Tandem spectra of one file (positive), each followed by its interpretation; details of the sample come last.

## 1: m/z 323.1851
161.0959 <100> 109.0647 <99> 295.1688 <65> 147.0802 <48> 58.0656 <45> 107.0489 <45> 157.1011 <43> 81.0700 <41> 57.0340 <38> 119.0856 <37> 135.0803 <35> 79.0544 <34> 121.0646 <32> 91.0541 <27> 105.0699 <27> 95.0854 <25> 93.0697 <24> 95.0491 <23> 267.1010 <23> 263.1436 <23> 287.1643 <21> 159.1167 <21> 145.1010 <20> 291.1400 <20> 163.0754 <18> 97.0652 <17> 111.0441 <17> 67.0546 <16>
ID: Mass differences fit 2 H2O to 287.1643. Low-mass fragments fit 159.1167 C12H15+, 157.1011 C12H13+, 145.1010 C11H13+, 135.0803 C9H11O+, 121.0646 C8H9O+, 119.0856 C9H11+, 111.0441 C6H7O2+, 109.0647 C7H9O+, 107.0489 C7H7O+, 105.0699 C8H9+, 97.0652 C6H9O+, 95.0854 C7H11+, 95.0491 C6H7O+, 93.0697 C7H9+, 91.0541 C7H7+, 81.0700 C6H9+, 79.0544 C6H7+, 67.0546 C5H7+, 58.0656 C3H8N+, 57.0340 C3H5O+. Often a marker: 91.0541 (benzyl or tropylium); isomers are possible. Eluted at 3.4 min.

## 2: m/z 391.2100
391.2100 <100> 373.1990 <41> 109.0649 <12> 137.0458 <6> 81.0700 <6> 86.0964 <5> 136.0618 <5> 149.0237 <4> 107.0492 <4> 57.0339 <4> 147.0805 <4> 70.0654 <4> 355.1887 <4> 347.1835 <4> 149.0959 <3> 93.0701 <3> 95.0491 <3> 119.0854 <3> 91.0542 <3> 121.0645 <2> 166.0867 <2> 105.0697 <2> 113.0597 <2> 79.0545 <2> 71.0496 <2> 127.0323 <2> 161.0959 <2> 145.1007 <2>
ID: Mass differences fit H2O to 373.1990. Low-mass fragments fit 166.0867 C9H12NO2+, 149.0959 C10H13O+, 137.0458 C5H5N4O+, 136.0618 C5H6N5+, 121.0645 C8H9O+, 119.0854 C9H11+, 113.0597 C6H9O2+, 109.0649 C7H9O+, 107.0492 C7H7O+, 105.0697 C8H9+, 95.0491 C6H7O+, 93.0701 C7H9+, 91.0542 C7H7+, 86.0964 C5H12N+, 81.0700 C6H9+, 79.0545 C6H7+, 71.0496 C4H7O+, 70.0654 C4H8N+, 57.0339 C3H5O+. Candidate ion formulas, none certain: C18H27N6O4+, score 0.36. Eluted at 3.5 min.

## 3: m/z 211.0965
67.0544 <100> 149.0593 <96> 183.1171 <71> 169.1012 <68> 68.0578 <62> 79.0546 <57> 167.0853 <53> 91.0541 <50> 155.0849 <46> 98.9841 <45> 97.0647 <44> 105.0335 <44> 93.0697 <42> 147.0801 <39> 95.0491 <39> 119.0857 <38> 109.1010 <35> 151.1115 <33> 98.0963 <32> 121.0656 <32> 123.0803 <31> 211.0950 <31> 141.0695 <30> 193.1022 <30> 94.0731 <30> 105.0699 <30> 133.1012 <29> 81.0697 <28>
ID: Mass differences fit CH2O2 + H2O to 147.0801, C5H8O4 to 79.0546. Low-mass fragments fit 151.1115 C10H15O+, 133.1012 C10H13+, 123.0803 C8H11O+, 119.0857 C9H11+, 109.1010 C8H13+, 105.0699 C8H9+, 97.0647 C6H9O+, 95.0491 C6H7O+, 93.0697 C7H9+, 91.0541 C7H7+, 81.0697 C6H9+, 79.0546 C6H7+, 67.0544 C5H7+. Often a marker: 91.0541 (benzyl or tropylium); isomers are possible. Eluted at 3.4 min.

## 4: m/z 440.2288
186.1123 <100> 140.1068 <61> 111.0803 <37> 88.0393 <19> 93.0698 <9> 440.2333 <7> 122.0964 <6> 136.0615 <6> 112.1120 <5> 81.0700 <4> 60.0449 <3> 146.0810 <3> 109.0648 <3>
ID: Low-mass fragments fit 140.1068 C8H14NO+, 136.0615 C5H6N5+, 122.0964 C8H12N+, 112.1120 C7H14N+, 111.0803 C7H11O+, 93.0698 C7H9+, 88.0393 C3H6NO2+. Candidate ion formulas, none certain: C22H34NO8+, score 0.45; C23H30N5O4+, score 0.23. Eluted at 3.5 min.

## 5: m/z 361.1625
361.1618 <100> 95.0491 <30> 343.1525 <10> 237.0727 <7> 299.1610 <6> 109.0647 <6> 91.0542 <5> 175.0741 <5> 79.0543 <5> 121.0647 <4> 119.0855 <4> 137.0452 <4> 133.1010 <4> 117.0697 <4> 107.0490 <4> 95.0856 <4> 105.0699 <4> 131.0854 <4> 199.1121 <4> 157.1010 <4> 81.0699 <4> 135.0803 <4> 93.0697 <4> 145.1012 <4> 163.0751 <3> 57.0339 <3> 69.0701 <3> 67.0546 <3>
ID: Mass differences fit H2O to 343.1525. Low-mass fragments fit 157.1010 C12H13+, 145.1012 C11H13+, 135.0803 C9H11O+, 133.1010 C10H13+, 131.0854 C10H11+, 121.0647 C8H9O+, 119.0855 C9H11+, 117.0697 C9H9+, 109.0647 C7H9O+, 107.0490 C7H7O+, 105.0699 C8H9+, 95.0856 C7H11+, 95.0491 C6H7O+, 93.0697 C7H9+, 91.0542 C7H7+, 81.0699 C6H9+, 79.0543 C6H7+, 69.0701 C5H9+, 67.0546 C5H7+, 57.0339 C3H5O+. Often a marker: 91.0542 (benzyl or tropylium); isomers are possible. Eluted at 3.8 min.

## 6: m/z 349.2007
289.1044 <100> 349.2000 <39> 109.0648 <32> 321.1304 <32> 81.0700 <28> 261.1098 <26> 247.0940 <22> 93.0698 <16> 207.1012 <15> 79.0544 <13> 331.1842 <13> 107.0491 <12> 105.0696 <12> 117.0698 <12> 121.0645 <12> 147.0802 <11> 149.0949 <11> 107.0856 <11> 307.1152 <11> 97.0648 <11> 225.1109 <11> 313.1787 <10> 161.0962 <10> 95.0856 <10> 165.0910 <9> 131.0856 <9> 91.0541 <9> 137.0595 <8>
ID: Composition C20H29O5+; not identified further. Eluted at 3.5 min.

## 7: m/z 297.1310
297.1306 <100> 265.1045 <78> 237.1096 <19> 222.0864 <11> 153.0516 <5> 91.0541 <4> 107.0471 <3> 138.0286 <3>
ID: Likely formula C13H22O6 ([M+Na]+, ion C13H22NaO6+). Estimated probability 0.82. Eluted at 3.2 min.
Peaks:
- 297.1306 C13H22NaO6+ precursor
- 265.1045 C12H18NaO5+ (CH4O lost)
- 237.1096 C11H18NaO4+ (C2H4O2 lost)
- 153.0516 C6H10NaO3+
- 91.0541 C7H7+

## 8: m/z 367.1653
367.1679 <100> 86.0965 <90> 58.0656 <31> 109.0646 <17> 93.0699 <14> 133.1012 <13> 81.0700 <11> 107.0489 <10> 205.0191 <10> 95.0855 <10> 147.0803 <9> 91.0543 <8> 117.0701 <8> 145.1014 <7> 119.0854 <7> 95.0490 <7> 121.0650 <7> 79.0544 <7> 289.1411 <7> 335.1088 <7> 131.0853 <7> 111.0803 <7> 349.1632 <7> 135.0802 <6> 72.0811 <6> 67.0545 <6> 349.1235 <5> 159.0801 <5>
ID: Candidate ion formulas, none certain: C21H23N2O4+, score 0.77. Top candidate: [M+H]+ of C21H22N2O4. Under C21H23N2O4+: main product ions: 159.0801 C11H11O+, 147.0803 C10H11O+, 145.1014 C11H13+, 135.0802 C9H11O+, 133.1012 C10H13+, 131.0853 C10H11+, 121.0650 C8H9O+, 119.0854 C9H11+, 117.0701 C9H9+, 111.0803 C7H11O+, 109.0646 C7H9O+, 107.0489 C7H7O+, 95.0855 C7H11+, 95.0490 C6H7O+, 93.0699 C7H9+, 91.0543 C7H7+, 86.0965 C5H12N+, 81.0700 C6H9+, 79.0544 C6H7+, 72.0811 C4H10N+, 67.0545 C5H7+, 58.0656 C3H8N+. Eluted at 3.3 min.

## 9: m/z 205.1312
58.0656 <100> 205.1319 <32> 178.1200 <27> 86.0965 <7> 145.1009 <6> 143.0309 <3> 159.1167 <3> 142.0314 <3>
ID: Best ion formula, uncertain: C10H18N2NaO+. This scan alone may not settle the call. Estimated probability 0.81. Eluted at 3.4 min.
Peaks:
- 205.1319 C10H18N2NaO+ precursor
- 178.1200 C9H17NNaO+ (HCN lost)
- 86.0965 C5H12N+
- 58.0656 C3H8N+

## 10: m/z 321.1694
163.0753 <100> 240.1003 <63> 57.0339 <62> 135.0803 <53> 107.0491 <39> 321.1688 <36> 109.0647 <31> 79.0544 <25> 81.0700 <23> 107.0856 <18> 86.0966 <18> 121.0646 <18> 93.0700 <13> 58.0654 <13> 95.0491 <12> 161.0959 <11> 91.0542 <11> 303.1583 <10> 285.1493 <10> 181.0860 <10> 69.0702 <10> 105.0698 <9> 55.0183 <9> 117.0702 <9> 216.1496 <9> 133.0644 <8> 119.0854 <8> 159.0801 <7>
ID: Mass differences fit H2O to 303.1583, 2 H2O to 285.1493. Low-mass fragments fit 135.0803 C9H11O+, 121.0646 C8H9O+, 119.0854 C9H11+, 117.0702 C9H9+, 109.0647 C7H9O+, 107.0856 C8H11+, 107.0491 C7H7O+, 105.0698 C8H9+, 95.0491 C6H7O+, 93.0700 C7H9+, 91.0542 C7H7+, 86.0966 C5H12N+, 81.0700 C6H9+, 79.0544 C6H7+, 69.0702 C5H9+, 58.0654 C3H8N+, 57.0339 C3H5O+, 55.0183 C3H3O+. Often a marker: 86.0966 (leucine or isoleucine immonium); isomers are possible. Eluted at 3.6 min.

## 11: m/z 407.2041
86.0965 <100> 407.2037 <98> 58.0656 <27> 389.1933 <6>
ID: Low-mass fragments fit 86.0965 C5H12N+, 58.0656 C3H8N+. Often a marker: 86.0965 (leucine or isoleucine immonium); isomers are possible. Eluted at 3.5 min.

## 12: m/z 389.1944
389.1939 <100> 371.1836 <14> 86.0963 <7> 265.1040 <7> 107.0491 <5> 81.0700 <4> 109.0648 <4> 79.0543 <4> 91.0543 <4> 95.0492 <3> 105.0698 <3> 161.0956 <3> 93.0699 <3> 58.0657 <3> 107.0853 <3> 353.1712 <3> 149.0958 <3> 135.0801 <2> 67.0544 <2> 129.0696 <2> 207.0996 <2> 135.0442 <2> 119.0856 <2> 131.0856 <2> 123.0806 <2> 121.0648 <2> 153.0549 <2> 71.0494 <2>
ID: Mass differences fit H2O to 371.1836. Low-mass fragments fit 153.0549 C8H9O3+, 149.0958 C10H13O+, 135.0801 C9H11O+, 131.0856 C10H11+, 129.0696 C10H9+, 123.0806 C8H11O+, 121.0648 C8H9O+, 119.0856 C9H11+, 109.0648 C7H9O+, 107.0853 C8H11+, 107.0491 C7H7O+, 105.0698 C8H9+, 95.0492 C6H7O+, 93.0699 C7H9+, 91.0543 C7H7+, 86.0963 C5H12N+, 81.0700 C6H9+, 79.0543 C6H7+, 71.0494 C4H7O+, 67.0544 C5H7+, 58.0657 C3H8N+. Often a marker: 91.0543 (benzyl or tropylium), 86.0963 (leucine or isoleucine immonium); isomers are possible. Eluted at 3.6 min.

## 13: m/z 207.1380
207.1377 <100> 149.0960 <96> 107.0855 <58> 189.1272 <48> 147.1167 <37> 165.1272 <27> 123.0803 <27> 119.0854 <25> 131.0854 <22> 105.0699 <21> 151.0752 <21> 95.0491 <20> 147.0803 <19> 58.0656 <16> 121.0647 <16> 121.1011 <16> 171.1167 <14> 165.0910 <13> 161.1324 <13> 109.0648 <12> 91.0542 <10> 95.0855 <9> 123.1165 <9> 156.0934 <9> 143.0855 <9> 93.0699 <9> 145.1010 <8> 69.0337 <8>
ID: Likely formula C13H18O2 ([M+H]+, ion C13H19O2+). Estimated probability 0.78. Eluted at 3.2 min.
Peaks:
- 207.1377 C13H19O2+ precursor
- 189.1272 C13H17O+ (H2O lost)
- 171.1167 C13H15+ (2 H2O lost)
- 165.1272 C11H17O+ (C2H2O lost)
- 165.0910 C10H13O2+ (C3H6 lost)
- 161.1324 C12H17+ (CH2O2 lost)
- 151.0752 C9H11O2+ (C4H8 lost)
- 149.0960 C10H13O+ (C3H6O lost)
- 147.1167 C11H15+ (C2H4O2 lost)
- 147.0803 C10H11O+ (C3H8O lost)
- 145.1010 C11H13+ (C2H6O2 lost)
- 143.0855 C11H11+ (C2H8O2 lost)
- 131.0854 C10H11+ (C3H8O2 lost)
- 123.1165 C9H15+ (C4H4O2 lost)
- 123.0803 C8H11O+ (C5H8O lost)
- 121.1011 C9H13+ (C4H6O2 lost)
- 121.0647 C8H9O+ (C5H10O lost)
- 119.0854 C9H11+ (C4H8O2 lost)
- 109.0648 C7H9O+ (C6H10O lost)
- 107.0855 C8H11+
- 105.0699 C8H9+
- 95.0855 C7H11+
- 95.0491 C6H7O+
- 93.0699 C7H9+
- 91.0542 C7H7+
- 69.0337 C4H5O+
Ranked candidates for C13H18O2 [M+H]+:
- 4-Oxo-b-ionone, CC(=O)C=CC1=C(C)C(=O)CCC1(C)C 0.07
- CC1=CCC2(O1)C(C)=CC(=O)CC2(C)C 0.06
- 3,5,5-trimethyl-4-[(E)-3-oxobut-1-enyl]cyclohex-3-en-1-one, CC(=O)C=CC1=C(C)CC(=O)CC1(C)C 0.05
- none of these 0.82

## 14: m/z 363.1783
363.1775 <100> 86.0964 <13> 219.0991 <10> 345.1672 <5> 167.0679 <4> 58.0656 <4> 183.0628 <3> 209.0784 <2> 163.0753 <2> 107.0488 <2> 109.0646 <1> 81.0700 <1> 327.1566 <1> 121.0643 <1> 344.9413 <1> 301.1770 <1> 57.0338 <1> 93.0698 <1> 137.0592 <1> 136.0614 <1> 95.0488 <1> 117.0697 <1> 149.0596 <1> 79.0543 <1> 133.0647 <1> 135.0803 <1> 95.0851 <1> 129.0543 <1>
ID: Mass differences fit H2O to 345.1672, 2 H2O to 327.1566. Candidate ion formulas, none certain: C16H23N6O4+, score 0.53. Top candidate: [M+H]+ of C16H22N6O4. Under C16H23N6O4+: main product ions: 345.1672 C16H21N6O3+, 327.1566 C16H19N6O2+, 301.1770 C15H21N6O+, 219.0991 C9H11N6O+, 209.0784 C7H9N6O2+, 163.0753 C10H11O2+, 149.0596 C9H9O2+, 137.0592 C8H9O2+, 136.0614 C5H6N5+, 135.0803 C9H11O+, 133.0647 C9H9O+, 129.0543 C6H9O3+, 121.0643 C8H9O+, 117.0697 C9H9+, 109.0646 C7H9O+, 107.0488 C7H7O+, 95.0851 C7H11+, 95.0488 C6H7O+, 93.0698 C7H9+, 86.0964 C5H12N+, 81.0700 C6H9+, 79.0543 C6H7+, 58.0656 C3H8N+, 57.0338 C3H5O+. Eluted at 3.5 min.

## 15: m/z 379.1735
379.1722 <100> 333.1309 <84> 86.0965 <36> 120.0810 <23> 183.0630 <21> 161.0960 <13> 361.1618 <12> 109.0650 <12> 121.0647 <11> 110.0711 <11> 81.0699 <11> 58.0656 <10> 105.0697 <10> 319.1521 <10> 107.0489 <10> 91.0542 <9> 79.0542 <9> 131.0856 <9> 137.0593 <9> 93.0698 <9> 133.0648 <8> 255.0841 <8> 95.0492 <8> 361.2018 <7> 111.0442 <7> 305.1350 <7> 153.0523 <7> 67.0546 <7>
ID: Mass differences fit H2O to 361.1618, C2H6O to 333.1309, C2H4O2 to 319.1521. Low-mass fragments fit 131.0856 C10H11+, 121.0647 C8H9O+, 120.0810 C8H10N+, 111.0442 C6H7O2+, 110.0711 C5H8N3+, 109.0650 C7H9O+, 107.0489 C7H7O+, 105.0697 C8H9+, 95.0492 C6H7O+, 93.0698 C7H9+, 91.0542 C7H7+, 86.0965 C5H12N+, 81.0699 C6H9+, 79.0542 C6H7+, 67.0546 C5H7+, 58.0656 C3H8N+. Often a marker: 120.0810 (phenylalanine immonium), 86.0965 (leucine or isoleucine immonium); isomers are possible. Candidate ion formulas, none certain: C16H23N6O5+, score 0.15. Eluted at 3.7 min.

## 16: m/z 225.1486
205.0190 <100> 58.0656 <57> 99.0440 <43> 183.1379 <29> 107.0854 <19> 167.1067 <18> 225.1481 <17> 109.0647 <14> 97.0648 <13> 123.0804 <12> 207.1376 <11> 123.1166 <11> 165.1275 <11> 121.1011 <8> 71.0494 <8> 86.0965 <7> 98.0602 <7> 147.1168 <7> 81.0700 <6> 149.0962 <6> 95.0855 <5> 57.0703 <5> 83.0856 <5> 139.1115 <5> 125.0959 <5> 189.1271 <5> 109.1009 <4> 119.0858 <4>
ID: Likely formula C13H20O3 ([M+H]+, ion C13H21O3+). Estimated probability 0.94. Eluted at 3.2 min.
Peaks:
- 225.1481 C13H21O3+ precursor
- 207.1376 C13H19O2+ (H2O lost)
- 189.1271 C13H17O+ (2 H2O lost)
- 183.1379 C11H19O2+ (C2H2O lost)
- 167.1067 C10H15O2+ (C3H6O lost)
- 165.1275 C11H17O+ (C2H4O2 lost)
- 149.0962 C10H13O+ (C3H8O2 lost)
- 147.1168 C11H15+ (C2H6O3 lost)
- 139.1115 C9H15O+ (C4H6O2 lost)
- 125.0959 C8H13O+
- 123.1166 C9H15+
- 123.0804 C8H11O+
- 121.1011 C9H13+
- 109.0647 C7H9O+
- 107.0854 C8H11+
- 99.0440 C5H7O2+
- 97.0648 C6H9O+
- 95.0855 C7H11+
- 83.0856 C6H11+
- 81.0700 C6H9+
- 71.0494 C4H7O+
- 57.0703 C4H9+

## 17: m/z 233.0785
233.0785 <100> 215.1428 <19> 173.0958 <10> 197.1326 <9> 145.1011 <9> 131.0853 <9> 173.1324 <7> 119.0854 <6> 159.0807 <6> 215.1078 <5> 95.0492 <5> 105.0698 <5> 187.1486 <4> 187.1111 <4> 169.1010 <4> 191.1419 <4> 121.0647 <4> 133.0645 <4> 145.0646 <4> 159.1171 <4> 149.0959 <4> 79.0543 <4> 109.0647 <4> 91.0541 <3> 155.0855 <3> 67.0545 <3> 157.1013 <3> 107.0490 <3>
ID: Likely formula C11H14O4 ([M+Na]+, ion C11H14NaO4+). This scan alone may not settle the call. Estimated probability 0.70. Eluted at 3.5 min.
Peaks:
- 233.0785 C11H14NaO4+ precursor
- 159.0807 C11H11O+ (H3NaO3 lost)
- 149.0959 C10H13O+ (CHNaO3 lost)
- 145.0646 C10H9O+ (CH5NaO3 lost)
- 133.0645 C9H9O+
- 131.0853 C10H11+
- 121.0647 C8H9O+
- 119.0854 C9H11+
- 109.0647 C7H9O+
- 107.0490 C7H7O+
- 105.0698 C8H9+
- 95.0492 C6H7O+
- 91.0541 C7H7+
- 79.0543 C6H7+
- 67.0545 C5H7+

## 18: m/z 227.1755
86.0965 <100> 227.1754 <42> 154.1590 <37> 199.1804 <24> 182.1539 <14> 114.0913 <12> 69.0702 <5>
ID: [M+H]+ of C12H22N2O2; a weak lead is Cyclo(L-leucyl-leucyl), CC(C)CC1NC(=O)C(CC(C)C)NC1=O or something close to it. Class: Carboxylic acids and derivatives. Estimated probability 0.51. Eluted at 3.4 min.
Peaks:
- 227.1754 C12H23N2O2+ precursor
- 199.1804 C11H23N2O+ (CO lost)
- 182.1539 C11H20NO+ (CH3NO lost)
- 154.1590 C10H20N+ (C2H3NO2 lost)
- 114.0913 C6H12NO+
- 86.0965 C5H12N+
- 69.0702 C5H9+
Ranked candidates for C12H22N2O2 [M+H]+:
- Cyclo(L-leucyl-leucyl), CC(C)CC1NC(=O)C(CC(C)C)NC1=O 0.51
- Cyclo-(Leu-Ile), CCC(C)C1N=C(O)C(CC(C)C)N=C1O 0.04
- none of these 0.45

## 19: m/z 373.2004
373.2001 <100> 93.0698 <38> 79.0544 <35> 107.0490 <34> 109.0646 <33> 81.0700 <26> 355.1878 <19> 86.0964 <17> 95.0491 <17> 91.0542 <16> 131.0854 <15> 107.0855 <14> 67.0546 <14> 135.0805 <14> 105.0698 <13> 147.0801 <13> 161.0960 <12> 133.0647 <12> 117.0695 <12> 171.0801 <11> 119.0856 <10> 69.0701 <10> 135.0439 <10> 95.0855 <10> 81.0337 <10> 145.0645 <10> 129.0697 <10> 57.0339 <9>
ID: Low-mass fragments fit 135.0805 C9H11O+, 131.0854 C10H11+, 129.0697 C10H9+, 119.0856 C9H11+, 117.0695 C9H9+, 109.0646 C7H9O+, 107.0855 C8H11+, 107.0490 C7H7O+, 105.0698 C8H9+, 95.0855 C7H11+, 95.0491 C6H7O+, 93.0698 C7H9+, 91.0542 C7H7+, 86.0964 C5H12N+, 81.0700 C6H9+, 81.0337 C5H5O+, 79.0544 C6H7+, 69.0701 C5H9+, 67.0546 C5H7+, 57.0339 C3H5O+. Often a marker: 91.0542 (benzyl or tropylium), 86.0964 (leucine or isoleucine immonium); isomers are possible. Eluted at 3.8 min.

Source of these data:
Source given for the study: environmental samples
Mass spectrometer: Q Exactive
Sample: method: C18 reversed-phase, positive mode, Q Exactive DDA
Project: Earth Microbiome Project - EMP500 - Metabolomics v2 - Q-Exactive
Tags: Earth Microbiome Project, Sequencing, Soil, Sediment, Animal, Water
